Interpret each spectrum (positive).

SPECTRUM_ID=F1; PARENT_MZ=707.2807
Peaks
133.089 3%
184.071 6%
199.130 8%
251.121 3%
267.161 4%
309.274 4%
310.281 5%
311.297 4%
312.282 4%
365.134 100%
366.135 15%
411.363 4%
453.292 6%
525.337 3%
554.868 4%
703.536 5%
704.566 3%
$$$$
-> Ion formula probably C40H44NaO10+. Estimated probability 0.59. Eluted at 721 s.
Annotated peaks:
- m/z 199.130 C9H20NaO3+
- m/z 365.134 C20H22NaO5+

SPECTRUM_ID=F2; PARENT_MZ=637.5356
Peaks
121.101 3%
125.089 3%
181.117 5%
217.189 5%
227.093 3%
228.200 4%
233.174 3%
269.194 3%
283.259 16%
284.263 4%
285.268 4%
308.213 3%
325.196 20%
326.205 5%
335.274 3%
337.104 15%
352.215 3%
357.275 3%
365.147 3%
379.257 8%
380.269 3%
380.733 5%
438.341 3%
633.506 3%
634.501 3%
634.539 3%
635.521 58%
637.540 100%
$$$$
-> Ion formula probably C39H73O6+. A better scan would help confirm this. Eluted at 724 s.

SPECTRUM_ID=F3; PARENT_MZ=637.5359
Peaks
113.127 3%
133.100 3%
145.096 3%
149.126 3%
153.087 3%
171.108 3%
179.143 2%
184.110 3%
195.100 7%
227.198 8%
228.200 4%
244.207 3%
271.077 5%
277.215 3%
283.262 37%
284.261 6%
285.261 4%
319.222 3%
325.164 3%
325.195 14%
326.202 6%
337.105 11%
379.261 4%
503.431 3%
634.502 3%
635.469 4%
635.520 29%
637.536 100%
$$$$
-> Ion formula probably C39H73O6+. A better scan would help confirm this. Eluted at 718 s.

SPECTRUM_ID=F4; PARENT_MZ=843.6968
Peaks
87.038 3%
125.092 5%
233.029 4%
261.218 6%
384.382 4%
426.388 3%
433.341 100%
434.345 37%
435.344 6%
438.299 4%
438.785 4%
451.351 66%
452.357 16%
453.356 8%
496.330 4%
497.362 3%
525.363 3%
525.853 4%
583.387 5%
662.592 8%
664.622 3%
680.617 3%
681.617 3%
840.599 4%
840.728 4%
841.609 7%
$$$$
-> Ion formula probably C58H92NaO2+. Eluted at 706 s.

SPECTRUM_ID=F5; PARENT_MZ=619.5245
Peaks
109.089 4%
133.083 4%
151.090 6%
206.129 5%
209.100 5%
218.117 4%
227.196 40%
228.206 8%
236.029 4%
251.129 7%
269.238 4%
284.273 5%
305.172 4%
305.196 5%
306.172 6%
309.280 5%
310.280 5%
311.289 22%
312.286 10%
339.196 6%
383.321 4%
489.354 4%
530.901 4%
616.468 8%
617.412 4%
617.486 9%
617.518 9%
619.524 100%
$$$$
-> Ion formula probably C39H71O5+. A better scan would help confirm this. Eluted at 707 s.

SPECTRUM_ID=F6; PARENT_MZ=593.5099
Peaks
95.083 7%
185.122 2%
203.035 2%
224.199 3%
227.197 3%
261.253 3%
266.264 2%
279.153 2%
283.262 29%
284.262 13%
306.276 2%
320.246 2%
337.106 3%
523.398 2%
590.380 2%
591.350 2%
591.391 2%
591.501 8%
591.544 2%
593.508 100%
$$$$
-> Likely formula C35H70O5 ([M+Na]+, ion C35H70NaO5+). This ion alone may not settle the call. Estimated probability 0.82. Eluted at 732 s.
Annotated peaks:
- m/z 283.262 C18H35O2+
- m/z 593.508 C35H70NaO5+ (precursor)

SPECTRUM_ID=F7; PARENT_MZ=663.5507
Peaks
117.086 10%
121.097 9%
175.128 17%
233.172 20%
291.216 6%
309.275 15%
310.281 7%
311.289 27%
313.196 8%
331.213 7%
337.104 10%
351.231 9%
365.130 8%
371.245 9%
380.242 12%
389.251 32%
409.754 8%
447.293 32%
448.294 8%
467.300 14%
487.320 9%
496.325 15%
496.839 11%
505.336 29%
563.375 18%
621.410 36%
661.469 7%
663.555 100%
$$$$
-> Ion formula probably C41H75O6+. A better scan would help confirm this. Much of the strong signal is not assigned to this ion. Eluted at 731 s.

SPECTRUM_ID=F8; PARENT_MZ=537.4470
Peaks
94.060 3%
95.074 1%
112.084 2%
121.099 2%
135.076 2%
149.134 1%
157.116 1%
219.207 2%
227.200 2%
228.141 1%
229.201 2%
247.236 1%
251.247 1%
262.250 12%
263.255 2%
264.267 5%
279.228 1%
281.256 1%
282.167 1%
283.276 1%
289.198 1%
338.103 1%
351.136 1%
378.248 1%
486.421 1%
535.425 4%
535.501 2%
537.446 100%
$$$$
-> Composition C31H62NaO5+; not identified further. This ion alone may not settle the call. Eluted at 700 s.

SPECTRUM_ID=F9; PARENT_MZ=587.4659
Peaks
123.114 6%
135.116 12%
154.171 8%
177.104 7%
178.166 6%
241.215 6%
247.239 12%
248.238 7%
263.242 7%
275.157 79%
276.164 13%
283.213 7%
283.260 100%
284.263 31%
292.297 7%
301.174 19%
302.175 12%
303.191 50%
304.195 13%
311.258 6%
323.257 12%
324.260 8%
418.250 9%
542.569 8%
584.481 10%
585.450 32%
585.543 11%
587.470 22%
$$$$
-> Composition C37H63O5+; not identified further. A better scan would help confirm this. Much of the strong signal is not assigned to this ion. Eluted at 699 s.

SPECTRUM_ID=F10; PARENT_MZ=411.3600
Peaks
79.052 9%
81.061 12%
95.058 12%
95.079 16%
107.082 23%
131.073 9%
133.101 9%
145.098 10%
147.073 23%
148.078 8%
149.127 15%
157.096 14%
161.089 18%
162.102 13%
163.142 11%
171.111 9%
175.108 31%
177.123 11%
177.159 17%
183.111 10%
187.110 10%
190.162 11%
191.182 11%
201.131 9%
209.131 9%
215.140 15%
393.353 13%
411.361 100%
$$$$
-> Ion formula probably C29H47O+. Much of the strong signal is not assigned to this ion. Eluted at 701 s.

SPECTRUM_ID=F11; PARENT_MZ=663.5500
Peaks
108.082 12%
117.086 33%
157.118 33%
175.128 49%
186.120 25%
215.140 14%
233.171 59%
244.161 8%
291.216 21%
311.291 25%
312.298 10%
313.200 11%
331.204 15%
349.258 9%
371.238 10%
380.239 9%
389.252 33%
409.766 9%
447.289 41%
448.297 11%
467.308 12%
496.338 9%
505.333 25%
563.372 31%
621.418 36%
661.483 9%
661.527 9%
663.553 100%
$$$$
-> Ion formula probably C41H75O6+. A better scan would help confirm this. Much of the strong signal is not assigned to this ion. Eluted at 716 s.

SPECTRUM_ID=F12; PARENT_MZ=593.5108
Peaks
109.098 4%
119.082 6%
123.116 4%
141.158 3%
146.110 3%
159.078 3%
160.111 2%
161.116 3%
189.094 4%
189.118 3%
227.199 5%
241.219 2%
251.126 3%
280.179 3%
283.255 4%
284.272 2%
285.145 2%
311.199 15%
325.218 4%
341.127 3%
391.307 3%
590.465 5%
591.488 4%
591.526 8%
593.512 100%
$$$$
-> Ion formula probably C35H70NaO5+. This ion alone may not settle the call. Eluted at 702 s.

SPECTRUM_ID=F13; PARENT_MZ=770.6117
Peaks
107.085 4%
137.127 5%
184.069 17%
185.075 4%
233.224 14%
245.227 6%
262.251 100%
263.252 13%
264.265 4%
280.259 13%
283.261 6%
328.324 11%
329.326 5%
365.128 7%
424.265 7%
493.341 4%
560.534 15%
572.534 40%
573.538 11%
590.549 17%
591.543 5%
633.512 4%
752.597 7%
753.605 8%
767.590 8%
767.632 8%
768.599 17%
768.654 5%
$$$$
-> Composition C44H84NO9+; not identified further. A better scan would help confirm this. Eluted at 707 s.

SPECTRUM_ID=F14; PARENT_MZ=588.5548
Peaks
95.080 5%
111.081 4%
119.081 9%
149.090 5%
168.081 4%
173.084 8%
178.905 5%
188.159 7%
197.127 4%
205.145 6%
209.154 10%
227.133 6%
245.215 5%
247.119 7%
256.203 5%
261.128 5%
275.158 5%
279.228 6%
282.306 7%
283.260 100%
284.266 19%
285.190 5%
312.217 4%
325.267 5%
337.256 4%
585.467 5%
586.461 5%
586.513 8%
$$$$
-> Ion formula probably C35H74NO5+. A better scan would help confirm this. Much of the strong signal is not assigned to this ion. Eluted at 712 s.

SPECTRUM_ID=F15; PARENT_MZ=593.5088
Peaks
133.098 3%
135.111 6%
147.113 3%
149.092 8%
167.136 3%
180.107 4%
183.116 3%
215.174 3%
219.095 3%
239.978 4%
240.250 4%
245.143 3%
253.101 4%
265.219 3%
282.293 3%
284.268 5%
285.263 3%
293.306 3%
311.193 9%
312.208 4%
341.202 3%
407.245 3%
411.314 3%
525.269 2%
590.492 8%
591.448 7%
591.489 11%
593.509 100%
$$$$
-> Ion formula probably C35H70NaO5+. This ion alone may not settle the call. Eluted at 700 s.

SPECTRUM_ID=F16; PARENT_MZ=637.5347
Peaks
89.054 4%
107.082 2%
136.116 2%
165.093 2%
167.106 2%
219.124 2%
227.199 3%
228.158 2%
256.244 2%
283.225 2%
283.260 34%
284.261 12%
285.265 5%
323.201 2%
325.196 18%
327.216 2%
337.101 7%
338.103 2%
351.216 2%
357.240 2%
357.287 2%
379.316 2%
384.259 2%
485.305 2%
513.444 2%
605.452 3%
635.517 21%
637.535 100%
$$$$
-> Ion formula probably C39H73O6+. A better scan would help confirm this. Eluted at 719 s.

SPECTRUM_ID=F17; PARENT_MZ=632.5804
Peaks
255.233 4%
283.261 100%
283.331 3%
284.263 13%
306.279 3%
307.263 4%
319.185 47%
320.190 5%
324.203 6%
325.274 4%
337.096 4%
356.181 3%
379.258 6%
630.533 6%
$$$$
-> [M+NH4]+ of C37H74O6; a weak lead is CCCCCCCCCCCCCCCC(=O)OCCOCCOCCOCCOCCCCCCCCCCCCC or something close to it. Likely class: Fatty Acyls. Estimated probability 0.51. Eluted at 721 s.
Ranked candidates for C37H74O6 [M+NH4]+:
- 39% CCCCCCCCCCCCCCCC(=O)OCCOCCOCCOCCOCCCCCCCCCCCCC
- 61% none of these
Annotated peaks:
- m/z 283.261 C18H35O2+
- m/z 325.274 C20H37O3+

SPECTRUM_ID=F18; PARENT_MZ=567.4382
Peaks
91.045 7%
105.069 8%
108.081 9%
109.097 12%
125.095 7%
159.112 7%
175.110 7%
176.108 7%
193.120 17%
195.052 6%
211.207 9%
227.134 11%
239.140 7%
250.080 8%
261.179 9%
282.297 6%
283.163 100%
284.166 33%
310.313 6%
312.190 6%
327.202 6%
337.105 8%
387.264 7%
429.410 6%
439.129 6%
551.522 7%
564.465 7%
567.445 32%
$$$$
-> Ion formula probably C37H59O4+. A better scan would help confirm this. Much of the strong signal is not assigned to this ion. Eluted at 703 s.

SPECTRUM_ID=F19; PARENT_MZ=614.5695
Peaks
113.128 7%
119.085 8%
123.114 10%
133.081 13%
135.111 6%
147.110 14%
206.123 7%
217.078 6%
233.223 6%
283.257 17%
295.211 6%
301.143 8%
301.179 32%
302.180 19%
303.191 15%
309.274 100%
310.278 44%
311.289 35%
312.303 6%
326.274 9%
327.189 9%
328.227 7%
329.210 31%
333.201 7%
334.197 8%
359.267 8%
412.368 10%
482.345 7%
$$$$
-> Ion formula probably C37H76NO5+. Much of the strong signal is not assigned to this ion. Eluted at 713 s.

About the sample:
Species: Homo sapiens
MS platform: maXis
Study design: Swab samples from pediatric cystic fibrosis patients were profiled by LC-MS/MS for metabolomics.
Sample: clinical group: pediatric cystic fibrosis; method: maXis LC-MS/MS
Study: Pediatric CF samples
